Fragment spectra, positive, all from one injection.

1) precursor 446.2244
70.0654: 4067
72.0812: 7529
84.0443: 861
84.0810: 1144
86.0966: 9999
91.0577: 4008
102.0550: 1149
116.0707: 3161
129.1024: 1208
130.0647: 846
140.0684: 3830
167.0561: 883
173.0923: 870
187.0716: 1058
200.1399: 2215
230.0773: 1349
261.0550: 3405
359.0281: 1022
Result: Ion formula probably C18H32N5O8+. Another ion of the same compound would help confirm this. Eluted at 1.0 min.
Fragment ions: 230.0773: C8H12N3O5+ | 200.1399: C9H18N3O2+ | 187.0716: C7H11N2O4+ | 173.0923: C7H13N2O3+ | 130.0647: C9H8N+ | 129.1024: C6H13N2O+ | 116.0707: C5H10NO2+ | 102.0550: C4H8NO2+ | 86.0966: C5H12N+ | 84.0810: C5H10N+ | 84.0443: C4H6NO+ | 72.0812: C4H10N+ | 70.0654: C4H8N+

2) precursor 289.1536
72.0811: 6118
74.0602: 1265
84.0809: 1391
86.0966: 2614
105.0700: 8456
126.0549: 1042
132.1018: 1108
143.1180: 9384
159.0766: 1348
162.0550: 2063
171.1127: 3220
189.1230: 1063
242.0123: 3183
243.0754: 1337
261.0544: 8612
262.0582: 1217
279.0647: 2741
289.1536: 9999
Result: Ion formula probably C14H22N2NaO3+. Another ion of the same compound would help confirm this. Eluted at 1.1 min.
Fragment ions: 289.1536: C14H22N2NaO3+ (precursor) | 189.1230: C8H17N2O3+ | 171.1127: C8H15N2O2+ | 162.0550: C9H8NO2+ | 159.0766: C6H11N2O3+ | 143.1180: C7H15N2O+ | 132.1018: C6H14NO2+ | 126.0549: C6H8NO2+ | 105.0700: C8H9+ | 86.0966: C5H12N+ | 84.0809: C5H10N+ | 74.0602: C3H8NO+ | 72.0811: C4H10N+

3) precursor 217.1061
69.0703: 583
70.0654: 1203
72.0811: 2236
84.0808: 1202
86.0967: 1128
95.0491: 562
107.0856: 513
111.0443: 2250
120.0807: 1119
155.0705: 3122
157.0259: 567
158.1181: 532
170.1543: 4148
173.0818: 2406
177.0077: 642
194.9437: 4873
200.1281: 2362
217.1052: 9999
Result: Low-mass fragments fit 155.0705 C8H11O3+, 120.0807 C8H10N+, 111.0443 C6H7O2+, 107.0856 C8H11+, 86.0967 C5H12N+, 84.0808 C5H10N+, 72.0811 C4H10N+, 70.0654 C4H8N+, 69.0703 C5H9+. Eluted at 1.1 min.

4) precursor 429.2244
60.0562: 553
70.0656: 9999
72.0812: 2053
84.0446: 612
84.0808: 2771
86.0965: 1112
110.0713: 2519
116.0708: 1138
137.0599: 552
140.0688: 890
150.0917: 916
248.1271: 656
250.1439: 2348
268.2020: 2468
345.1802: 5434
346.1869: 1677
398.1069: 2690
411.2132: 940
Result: Ion formula probably C20H33N2O8+. This scan alone may not settle the call. Eluted at 1.1 min.
Possible structures for C20H32N2O8 [M+H]+ (probability): COc1cc(CCC(=O)NCCCCNCC(=O)C(O)C(O)C(O)CO)ccc1O (in silico) (0.14) | none of these (0.86)
Fragment ions: 411.2132: C20H31N2O7+ (H2O lost) | 346.1869: C16H28NO7+ (C4H5NO lost) | 345.1802: C19H25N2O4+ (CH8O4 lost) | 250.1439: C14H20NO3+ | 248.1271: C14H18NO3+ | 150.0917: C9H12NO+ | 137.0599: C8H9O2+ | 116.0708: C5H10NO2+ | 86.0965: C5H12N+ | 84.0808: C5H10N+ | 84.0446: C4H6NO+ | 72.0812: C4H10N+ | 70.0656: C4H8N+

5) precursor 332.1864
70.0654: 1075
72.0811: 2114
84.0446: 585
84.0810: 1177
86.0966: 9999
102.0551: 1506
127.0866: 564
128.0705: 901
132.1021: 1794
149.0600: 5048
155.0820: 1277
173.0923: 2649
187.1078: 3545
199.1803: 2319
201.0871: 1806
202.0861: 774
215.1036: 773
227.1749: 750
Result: Low-mass fragments fit 102.0551 C4H8NO2+, 86.0966 C5H12N+, 84.0810 C5H10N+, 84.0446 C4H6NO+, 72.0811 C4H10N+, 70.0654 C4H8N+. Eluted at 1.1 min.

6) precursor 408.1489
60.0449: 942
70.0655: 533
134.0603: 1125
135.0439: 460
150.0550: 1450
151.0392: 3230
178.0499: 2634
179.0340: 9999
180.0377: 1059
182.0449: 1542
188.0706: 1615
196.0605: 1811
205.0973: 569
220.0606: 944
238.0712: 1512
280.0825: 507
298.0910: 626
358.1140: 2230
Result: Likely formula C16H25NO11 ([M+H]+, ion C16H26NO11+). Eluted at 1.1 min.
Possible structures for C16H25NO11 [M+H]+ (probability): COC1(C(=O)O)CC(O)C(NC(C)=O)C(C(OC(C)=O)C(O)COC(C)=O)O1 (in silico) (0.08) | COC1(C(=O)O)CC(OC(C)=O)C(NC(C)=O)C(C(O)C(O)COC(C)=O)O1 (0.04) | none of these (0.88)
Fragment ions: 358.1140: C15H20NO9+ (CH6O2 lost) | 298.0910: C13H16NO7+ | 280.0825: C13H14NO6+ | 220.0606: C11H10NO4+ | 196.0605: C9H10NO4+ | 188.0706: C11H10NO2+ | 182.0449: C8H8NO4+ | 179.0340: C9H7O4+ | 178.0499: C9H8NO3+ | 151.0392: C8H7O3+ | 150.0550: C8H8NO2+ | 135.0439: C8H7O2+ | 134.0603: C8H8NO+ | 70.0655: C4H8N+ | 60.0449: C2H6NO+

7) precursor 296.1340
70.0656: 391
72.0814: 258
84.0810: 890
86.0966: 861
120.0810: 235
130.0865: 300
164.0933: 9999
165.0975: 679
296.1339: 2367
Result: [M+H]+ of C12H17N5O4; a weak lead is N6,N6-Dimethyladenosine, CN(C)c1ncnc2c1ncn2C1OC(CO)C(O)C1O or something close to it. Eluted at 1.1 min.
Possible structures for C12H17N5O4 [M+H]+ (probability): n6-ethyladenosine, CCNc1ncnc2c1ncn2C1OC(CO)C(O)C1O (0.30) | N6,N6-Dimethyladenosine, CN(C)c1ncnc2c1ncn2C1OC(CO)C(O)C1O (0.07) | none of these (0.63)
Fragment ions: 296.1339: C12H18N5O4+ (precursor) | 164.0933: C7H10N5+ | 86.0966: C5H12N+ | 84.0810: C5H10N+

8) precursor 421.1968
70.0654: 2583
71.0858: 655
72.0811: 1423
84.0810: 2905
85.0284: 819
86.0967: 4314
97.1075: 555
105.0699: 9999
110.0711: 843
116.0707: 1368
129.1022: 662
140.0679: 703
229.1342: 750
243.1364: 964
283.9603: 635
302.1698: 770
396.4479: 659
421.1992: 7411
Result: Low-mass fragments fit 116.0707 C5H10NO2+, 110.0711 C5H8N3+, 105.0699 C8H9+, 86.0967 C5H12N+, 85.0284 C4H5O2+, 84.0810 C5H10N+, 72.0811 C4H10N+, 71.0858 C5H11+, 70.0654 C4H8N+. Eluted at 1.1 min.

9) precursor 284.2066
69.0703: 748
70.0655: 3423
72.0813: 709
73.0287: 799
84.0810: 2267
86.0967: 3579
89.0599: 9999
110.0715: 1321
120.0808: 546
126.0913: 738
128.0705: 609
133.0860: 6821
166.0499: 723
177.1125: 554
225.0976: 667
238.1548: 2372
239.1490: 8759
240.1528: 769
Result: Ion formula C12H30NO6+; adduct and structure open. Likely class: Organooxygen compounds. This scan alone may not settle the call. Eluted at 1.1 min.
Fragment ions: 239.1490: C10H23O6+ (C2H7N lost) | 133.0860: C6H13O3+ | 89.0599: C4H9O2+ | 73.0287: C3H5O2+ | 69.0703: C5H9+

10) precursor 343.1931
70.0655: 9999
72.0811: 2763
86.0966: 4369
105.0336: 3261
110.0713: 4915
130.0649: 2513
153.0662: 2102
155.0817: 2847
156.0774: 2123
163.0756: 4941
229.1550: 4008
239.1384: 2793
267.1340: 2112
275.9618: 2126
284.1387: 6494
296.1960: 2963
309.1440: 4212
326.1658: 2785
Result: Losses from the precursor: NH3 to 326.1658. Low-mass fragments fit 130.0649 C9H8N+, 110.0713 C5H8N3+, 86.0966 C5H12N+, 72.0811 C4H10N+, 70.0655 C4H8N+. Eluted at 1.1 min.

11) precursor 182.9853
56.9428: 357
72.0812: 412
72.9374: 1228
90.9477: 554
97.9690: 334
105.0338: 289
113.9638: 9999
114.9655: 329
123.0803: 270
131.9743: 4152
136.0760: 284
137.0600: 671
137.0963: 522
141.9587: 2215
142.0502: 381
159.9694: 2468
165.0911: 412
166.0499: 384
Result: Likely inorganic or metal-containing ion. Eluted at 1.1 min.

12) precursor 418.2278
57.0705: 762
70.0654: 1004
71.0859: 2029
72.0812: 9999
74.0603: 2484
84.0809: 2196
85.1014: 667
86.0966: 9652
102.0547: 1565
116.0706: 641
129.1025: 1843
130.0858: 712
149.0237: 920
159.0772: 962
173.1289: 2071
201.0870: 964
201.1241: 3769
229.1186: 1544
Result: Ion formula probably C17H32N5O7+. This scan alone may not settle the call. Eluted at 1.1 min.
Fragment ions: 229.1186: C10H17N2O4+ | 201.1241: C9H17N2O3+ | 201.0870: C8H13N2O4+ | 173.1289: C8H17N2O2+ | 159.0772: C6H11N2O3+ | 149.0237: C8H5O3+ | 130.0858: C6H12NO2+ | 129.1025: C6H13N2O+ | 116.0706: C5H10NO2+ | 102.0547: C4H8NO2+ | 86.0966: C5H12N+ | 85.1014: C6H13+ | 84.0809: C5H10N+ | 74.0603: C3H8NO+ | 72.0812: C4H10N+ | 71.0859: C5H11+ | 70.0654: C4H8N+ | 57.0705: C4H9+

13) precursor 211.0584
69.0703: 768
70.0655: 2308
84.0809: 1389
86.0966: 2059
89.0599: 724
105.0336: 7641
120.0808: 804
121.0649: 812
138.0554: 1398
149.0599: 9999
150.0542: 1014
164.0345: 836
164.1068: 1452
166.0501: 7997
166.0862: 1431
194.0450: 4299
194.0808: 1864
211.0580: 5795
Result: Low-mass fragments fit 138.0554 C7H8NO2+, 89.0599 C4H9O2+, 69.0703 C5H9+. Eluted at 1.1 min.

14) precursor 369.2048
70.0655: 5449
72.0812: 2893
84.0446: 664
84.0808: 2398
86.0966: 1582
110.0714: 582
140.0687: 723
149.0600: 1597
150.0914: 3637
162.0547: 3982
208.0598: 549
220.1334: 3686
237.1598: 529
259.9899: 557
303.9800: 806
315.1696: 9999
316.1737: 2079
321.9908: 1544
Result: Low-mass fragments fit 86.0966 C5H12N+, 84.0808 C5H10N+, 84.0446 C4H6NO+, 72.0812 C4H10N+, 70.0655 C4H8N+. Eluted at 1.1 min.

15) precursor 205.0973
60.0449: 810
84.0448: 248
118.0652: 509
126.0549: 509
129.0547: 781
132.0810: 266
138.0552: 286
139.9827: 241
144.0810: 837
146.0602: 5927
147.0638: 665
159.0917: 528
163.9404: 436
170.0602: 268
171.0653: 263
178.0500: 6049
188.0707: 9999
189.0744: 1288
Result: [M+H]+ of C11H12N2O2, probably Tryptophan, NC(Cc1c[nH]c2ccccc12)C(=O)O. Eluted at 1.2 min.
Possible structures for C11H12N2O2 [M+H]+ (probability): Tryptophan, NC(Cc1c[nH]c2ccccc12)C(=O)O (0.87) | none of these (0.13)
Fragment ions: 188.0707: C11H10NO2+ (NH3 lost) | 159.0917: C10H11N2+ tryptophan immonium | 146.0602: C9H8NO+ (C2H5NO lost) | 144.0810: C10H10N+ (CH3NO2 lost) | 126.0549: C6H8NO2+ (C5H5N lost) | 118.0652: C8H8N+ (*c1c[nH]c2ccccc12) | 60.0449: C2H6NO+

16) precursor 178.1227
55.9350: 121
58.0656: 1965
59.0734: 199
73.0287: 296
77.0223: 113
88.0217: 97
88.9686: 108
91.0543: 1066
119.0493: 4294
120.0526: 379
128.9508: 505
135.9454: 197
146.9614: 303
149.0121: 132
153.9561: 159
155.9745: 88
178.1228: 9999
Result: [M]+ of C11H16NO; a weak lead is trimethyl(phenacyl)azanium, C[N+](C)(C)CC(=O)c1ccccc1 or something close to it. Eluted at 1.2 min.
Possible structures for C11H16NO [M]+ (probability): trimethyl(phenacyl)azanium, C[N+](C)(C)CC(=O)c1ccccc1 (0.44) | none of these (0.56)
Fragment ions: 178.1228: C11H16NO+ (precursor) | 119.0493: C8H7O+ (C3H9N lost) | 91.0543: C7H7+ (C4H9NO lost) | 58.0656: C3H8N+

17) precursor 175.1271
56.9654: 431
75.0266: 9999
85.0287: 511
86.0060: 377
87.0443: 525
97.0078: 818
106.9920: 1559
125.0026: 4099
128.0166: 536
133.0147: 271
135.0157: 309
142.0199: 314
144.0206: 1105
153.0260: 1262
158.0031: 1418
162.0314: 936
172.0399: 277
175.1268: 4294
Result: Ion formula probably C8H19N2S+. Eluted at 1.2 min.
Possible structures for C8H18N2S [M+H]+ (probability): N-(2-methylsulfanylethyl)piperidin-4-amine, CSCCNC1CCNCC1 (0.39) | none of these (0.61)
Fragment ions: 175.1268: C8H19N2S+ (precursor) | 75.0266: C3H7S+

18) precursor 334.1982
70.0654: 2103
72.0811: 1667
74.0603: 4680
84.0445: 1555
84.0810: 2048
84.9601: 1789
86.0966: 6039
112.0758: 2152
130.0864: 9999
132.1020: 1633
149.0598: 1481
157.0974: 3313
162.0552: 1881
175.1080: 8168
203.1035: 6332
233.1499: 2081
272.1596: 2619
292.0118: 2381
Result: [M+H]+ of C14H27N3O6; a weak lead is Thr-Thr-Leu, CC(C)CC(NC(=O)C(NC(=O)C(N)C(C)O)C(C)O)C(=O)O or something close to it. Eluted at 1.2 min.
Possible structures for C14H27N3O6 [M+H]+ (probability): Thr-Thr-Leu, CC(C)CC(NC(=O)C(NC(=O)C(N)C(C)O)C(C)O)C(=O)O (0.15) | Thr-Thr-Ile, CCC(C)C(NC(=O)C(NC(=O)C(N)C(C)O)C(C)O)C(=O)O (0.11) | none of these (0.74)
Fragment ions: 272.1596: C12H22N3O4+ (C2H6O2 lost) | 233.1499: C10H21N2O4+ | 203.1035: C8H15N2O4+ | 175.1080: C7H15N2O3+ | 162.0552: C9H8NO2+ | 157.0974: C7H13N2O2+ | 149.0598: C9H9O2+ | 132.1020: C6H14NO2+ | 130.0864: C6H12NO2+ | 112.0758: C6H10NO+ | 86.0966: C5H12N+ | 84.0810: C5H10N+ | 84.0445: C4H6NO+ | 74.0603: C3H8NO+ | 72.0811: C4H10N+ | 70.0654: C4H8N+

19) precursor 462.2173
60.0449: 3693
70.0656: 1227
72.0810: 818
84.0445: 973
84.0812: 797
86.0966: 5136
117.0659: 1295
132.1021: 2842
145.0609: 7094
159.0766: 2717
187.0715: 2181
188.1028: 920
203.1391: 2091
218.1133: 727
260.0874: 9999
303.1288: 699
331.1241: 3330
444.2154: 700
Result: Low-mass fragments fit 159.0766 C6H11N2O3+, 145.0609 C5H9N2O3+, 117.0659 C4H9N2O2+, 86.0966 C5H12N+, 84.0812 C5H10N+, 84.0445 C4H6NO+, 72.0810 C4H10N+, 70.0656 C4H8N+, 60.0449 C2H6NO+. Formula candidates: C22H32N5O4S+ (97% of fragment height). Eluted at 1.2 min.

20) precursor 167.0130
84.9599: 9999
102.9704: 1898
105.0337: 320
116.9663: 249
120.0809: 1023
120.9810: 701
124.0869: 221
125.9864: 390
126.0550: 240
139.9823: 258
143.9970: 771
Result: Reads as calcium adduct ion (CaC5H7N2O2+). Eluted at 1.3 min.

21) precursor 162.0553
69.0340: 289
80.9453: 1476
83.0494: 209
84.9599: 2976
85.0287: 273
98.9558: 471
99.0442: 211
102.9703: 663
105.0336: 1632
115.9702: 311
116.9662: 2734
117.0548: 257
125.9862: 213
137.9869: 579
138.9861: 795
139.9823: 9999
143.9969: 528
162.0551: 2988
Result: Reads as magnesium adduct ion (MgC3H12N3OS+). Eluted at 1.3 min.

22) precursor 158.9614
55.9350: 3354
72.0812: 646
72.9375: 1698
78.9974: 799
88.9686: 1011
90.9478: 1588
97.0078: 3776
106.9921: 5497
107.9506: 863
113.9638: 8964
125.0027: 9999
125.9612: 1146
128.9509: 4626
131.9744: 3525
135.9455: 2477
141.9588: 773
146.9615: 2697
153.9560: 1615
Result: Likely inorganic or metal-containing ion. Eluted at 1.3 min.

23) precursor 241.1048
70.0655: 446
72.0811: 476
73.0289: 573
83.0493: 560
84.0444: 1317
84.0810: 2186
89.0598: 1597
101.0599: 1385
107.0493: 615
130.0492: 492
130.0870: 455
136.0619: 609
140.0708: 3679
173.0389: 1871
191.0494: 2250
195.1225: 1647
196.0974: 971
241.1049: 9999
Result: Low-mass fragments fit 89.0598 C4H9O2+, 84.0810 C5H10N+, 84.0444 C4H6NO+, 83.0493 C5H7O+, 73.0289 C3H5O2+, 72.0811 C4H10N+, 70.0655 C4H8N+. Eluted at 1.3 min.

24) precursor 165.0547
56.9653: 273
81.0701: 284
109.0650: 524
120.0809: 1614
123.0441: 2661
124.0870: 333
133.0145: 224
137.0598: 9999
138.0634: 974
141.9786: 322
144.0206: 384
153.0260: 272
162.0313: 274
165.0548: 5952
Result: Losses from the precursor: CO to 137.0598, C2H2O to 123.0441. Formula candidates: C9H9O3+ (51% of fragment height). Assuming C9H9O3+: main product ions: 137.0598 C8H9O2+, 123.0441 C7H7O2+, 109.0650 C7H9O+. Eluted at 1.3 min.

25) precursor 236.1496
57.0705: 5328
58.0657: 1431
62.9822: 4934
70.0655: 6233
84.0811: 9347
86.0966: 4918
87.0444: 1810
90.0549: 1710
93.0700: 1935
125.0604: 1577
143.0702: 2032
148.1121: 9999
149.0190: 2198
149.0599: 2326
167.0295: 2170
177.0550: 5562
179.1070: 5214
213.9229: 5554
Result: Ion formula probably C10H22NO5+. Another ion of the same compound would help confirm this. Eluted at 1.3 min.

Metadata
Organism: Mus musculus
Acquired on: Q Exactive
Material: feces
Method: C18 UHPLC, Q Exactive, positive mode
Strain: C57BL/6N
Project: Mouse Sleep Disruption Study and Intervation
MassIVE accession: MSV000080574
